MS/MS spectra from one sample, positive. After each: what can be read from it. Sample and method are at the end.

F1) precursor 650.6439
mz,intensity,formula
264.2688,24,C18H34N+
266.2846,14,C18H36N+
282.2791,40,C18H36NO+
284.2943,25,C18H38NO+
300.2897,21,C18H38NO2+
302.3061,11,C18H40NO2+
368.3886,10,C24H50NO+
614.6232,8,C42H80NO+ (loss of 2 H2O)
632.6342,100,C42H82NO2+ (loss of H2O)
650.6473,20,C42H84NO3+ precursor
A weak lead: Cer 42:1;O2, C42H83NO3, [M+H]+. RT = 25.1 min

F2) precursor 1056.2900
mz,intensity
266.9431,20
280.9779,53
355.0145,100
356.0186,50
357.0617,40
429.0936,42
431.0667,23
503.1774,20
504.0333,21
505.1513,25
Reads as siloxane background ion. This scan alone may not settle the call. RT = 25.1 min

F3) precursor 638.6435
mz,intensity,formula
266.2847,21,C18H36N+
284.2950,40,C18H38NO+
302.3056,7,C18H40NO2+
354.3735,20,C23H48NO+
602.6246,7,C41H80NO+ (loss of 2 H2O)
620.6343,100,C41H82NO2+ (loss of H2O)
Probably Cer 41:0;O2, C41H83NO3, as [M+H]+. RT = 25.2 min

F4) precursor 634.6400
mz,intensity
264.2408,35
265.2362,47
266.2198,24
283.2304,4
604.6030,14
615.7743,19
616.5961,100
Ion formula probably C42H82NO2+. What was isolated is the M+2 isotope of that ion. RT = 25.3 min

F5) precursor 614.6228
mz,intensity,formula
264.2687,100,C18H34N+
614.6238,17,C42H80NO+ precursor
Probably Cer 42:1;O2, C42H83NO3, as [M+H-2H2O]+. RT = 25.3 min

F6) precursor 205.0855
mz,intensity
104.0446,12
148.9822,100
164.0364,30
The ion is C12H13O3+. This scan alone may not settle the call. Much of the strong signal is not assigned to this ion. RT = 25.3 min

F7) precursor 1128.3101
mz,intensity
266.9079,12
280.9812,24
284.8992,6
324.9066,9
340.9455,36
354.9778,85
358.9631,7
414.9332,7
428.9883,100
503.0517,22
Reads as siloxane background ion. This scan alone may not settle the call. RT = 25.4 min

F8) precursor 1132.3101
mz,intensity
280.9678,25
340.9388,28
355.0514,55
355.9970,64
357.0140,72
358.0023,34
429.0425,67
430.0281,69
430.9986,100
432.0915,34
Reads as siloxane background ion. This scan alone may not settle the call. RT = 25.4 min

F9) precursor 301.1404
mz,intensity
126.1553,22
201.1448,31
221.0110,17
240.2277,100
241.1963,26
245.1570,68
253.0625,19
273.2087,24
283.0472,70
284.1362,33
Ion formula probably C16H22NaO4+. This scan alone may not settle the call. Much of the strong signal is not assigned to this ion. RT = 25.5 min

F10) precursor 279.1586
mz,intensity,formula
149.0233,100,C8H5O3+
C16H23O4+; most likely C16H22O4 as [M+H]+. No structure assigned. Likely class: Benzene and substituted derivatives. RT = 25.6 min.
Candidates for C16H22O4 [M+H]+, with the chance of each: Dibutyl phthalate, CCCCOC(=O)c1ccccc1C(=O)OCCCC 0.27 | Octyl hydrogen phthalate, CCCCCCCCOC(=O)c1ccccc1C(=O)O 0.07 | Diisobutyl phthalate, CC(C)COC(=O)c1ccccc1C(=O)OCC(C)C 0.07 | something else 0.59

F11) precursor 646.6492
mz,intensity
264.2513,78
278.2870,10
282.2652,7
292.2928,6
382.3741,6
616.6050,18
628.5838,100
Ion formula probably C43H84NO2+. This scan alone may not settle the call. Much of the strong signal is not assigned to this ion. RT = 25.6 min

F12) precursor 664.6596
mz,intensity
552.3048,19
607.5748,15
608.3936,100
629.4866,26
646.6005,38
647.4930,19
Ion formula probably C43H86NO3+. This scan alone may not settle the call. Much of the strong signal is not assigned to this ion. RT = 25.6 min

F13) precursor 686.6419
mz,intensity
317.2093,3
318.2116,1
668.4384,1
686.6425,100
Ion formula probably C45H84NO3+. This scan alone may not settle the call. RT = 25.7 min

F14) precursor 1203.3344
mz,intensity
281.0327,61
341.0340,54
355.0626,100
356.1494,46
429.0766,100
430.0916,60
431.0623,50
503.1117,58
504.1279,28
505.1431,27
Reads as siloxane background ion. This scan alone may not settle the call. RT = 25.8 min

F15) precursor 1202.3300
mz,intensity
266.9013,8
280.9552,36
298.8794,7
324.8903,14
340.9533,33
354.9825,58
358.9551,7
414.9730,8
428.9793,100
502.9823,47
Reads as siloxane background ion. This scan alone may not settle the call. RT = 25.8 min

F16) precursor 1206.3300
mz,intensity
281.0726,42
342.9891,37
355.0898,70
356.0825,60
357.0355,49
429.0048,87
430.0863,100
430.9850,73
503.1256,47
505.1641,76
Reads as siloxane background ion. This scan alone may not settle the call. RT = 25.8 min

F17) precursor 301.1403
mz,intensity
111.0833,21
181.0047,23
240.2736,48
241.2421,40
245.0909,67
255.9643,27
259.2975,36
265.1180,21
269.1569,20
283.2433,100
Ion formula probably C16H22NaO4+. This scan alone may not settle the call. Much of the strong signal is not assigned to this ion. RT = 25.8 min

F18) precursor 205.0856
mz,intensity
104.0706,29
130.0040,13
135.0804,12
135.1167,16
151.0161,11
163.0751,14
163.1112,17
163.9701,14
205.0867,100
Ion formula probably C12H13O3+. This scan alone may not settle the call. RT = 25.8 min

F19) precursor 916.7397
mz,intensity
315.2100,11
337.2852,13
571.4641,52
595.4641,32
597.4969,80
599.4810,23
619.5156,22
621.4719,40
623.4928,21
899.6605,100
Ion formula probably C59H98NO6+. RT = 25.8 min

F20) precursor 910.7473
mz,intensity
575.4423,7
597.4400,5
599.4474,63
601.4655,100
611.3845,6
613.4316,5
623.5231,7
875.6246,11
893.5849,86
Ion formula probably C57H100NO7+. This scan alone may not settle the call. RT = 25.9 min

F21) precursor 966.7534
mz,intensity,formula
311.1729,5,
317.1713,4,
621.4326,100,C43H57O3+
645.4335,19,
647.4554,27,C41H61NO5+•
649.4905,6,
671.4528,11,C43H61NO5+•
695.5092,7,
949.0314,10,
949.7109,32,
Ion formula probably C63H100NO6+. RT = 25.9 min

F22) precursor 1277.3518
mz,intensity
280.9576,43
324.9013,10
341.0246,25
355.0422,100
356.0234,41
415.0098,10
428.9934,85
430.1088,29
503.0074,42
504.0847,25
Reads as siloxane background ion. This scan alone may not settle the call. RT = 26.1 min

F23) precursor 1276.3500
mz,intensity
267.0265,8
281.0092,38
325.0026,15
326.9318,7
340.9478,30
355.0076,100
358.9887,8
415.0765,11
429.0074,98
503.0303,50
Reads as siloxane background ion. This scan alone may not settle the call. RT = 26.1 min

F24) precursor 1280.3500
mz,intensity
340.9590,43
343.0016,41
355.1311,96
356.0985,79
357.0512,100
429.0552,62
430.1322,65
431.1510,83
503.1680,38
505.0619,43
Reads as siloxane background ion. This scan alone may not settle the call. RT = 26.1 min

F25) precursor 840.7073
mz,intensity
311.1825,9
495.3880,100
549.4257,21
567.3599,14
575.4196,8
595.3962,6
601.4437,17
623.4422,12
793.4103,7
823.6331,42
Ion formula probably C53H94NO6+. RT = 26.2 min

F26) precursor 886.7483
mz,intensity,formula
95.0853,9,C7H11+
109.1009,5,C8H13+
123.1167,4,C9H15+
184.0734,19,C9H12O4+•
263.2377,5,C18H31O+
575.5038,100,C37H67O4+
C55H100NO7+; most likely C55H96O7 as [M+NH4]+. No structure assigned. RT = 26.2 min

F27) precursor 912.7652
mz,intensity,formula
599.5364,4,
601.4485,100,C37H61O6+
603.4687,29,
613.4031,6,
877.7119,7,
895.5716,62,
Ion formula probably C57H102NO7+. RT = 26.3 min

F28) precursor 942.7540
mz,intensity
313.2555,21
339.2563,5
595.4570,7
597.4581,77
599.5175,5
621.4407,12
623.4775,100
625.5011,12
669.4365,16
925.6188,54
Ion formula probably C61H100NO6+. RT = 26.3 min

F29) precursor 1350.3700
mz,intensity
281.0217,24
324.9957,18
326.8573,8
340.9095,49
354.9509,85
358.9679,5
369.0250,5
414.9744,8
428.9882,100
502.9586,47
Reads as siloxane background ion. This scan alone may not settle the call. RT = 26.4 min

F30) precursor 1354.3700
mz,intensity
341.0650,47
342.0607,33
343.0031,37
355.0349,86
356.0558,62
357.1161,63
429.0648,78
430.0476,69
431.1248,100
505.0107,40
Reads as siloxane background ion. This scan alone may not settle the call. RT = 26.4 min

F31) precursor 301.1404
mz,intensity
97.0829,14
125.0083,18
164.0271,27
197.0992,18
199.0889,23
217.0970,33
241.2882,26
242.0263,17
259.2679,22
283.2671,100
Ion formula probably C16H22NaO4+. This scan alone may not settle the call. RT = 26.4 min

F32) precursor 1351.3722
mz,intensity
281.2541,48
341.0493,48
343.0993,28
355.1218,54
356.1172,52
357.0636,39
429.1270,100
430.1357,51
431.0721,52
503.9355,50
Reads as siloxane background ion. This scan alone may not settle the call. RT = 26.5 min

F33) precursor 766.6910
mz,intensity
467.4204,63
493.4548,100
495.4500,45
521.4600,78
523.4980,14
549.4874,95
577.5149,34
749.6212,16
The ion is C47H92NO6+. RT = 26.5 min

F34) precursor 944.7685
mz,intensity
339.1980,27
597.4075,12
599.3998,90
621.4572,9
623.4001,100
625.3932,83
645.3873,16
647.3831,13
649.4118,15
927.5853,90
Ion formula probably C61H102NO6+. Much of the strong signal is not assigned to this ion. RT = 26.5 min

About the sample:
Source: Homo sapiens
Mass spectrometer: LTQ Velos ETD
Clinical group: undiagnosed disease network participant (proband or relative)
Method: LC-MS/MS lipidomics positive mode
Material: blood plasma
Dataset: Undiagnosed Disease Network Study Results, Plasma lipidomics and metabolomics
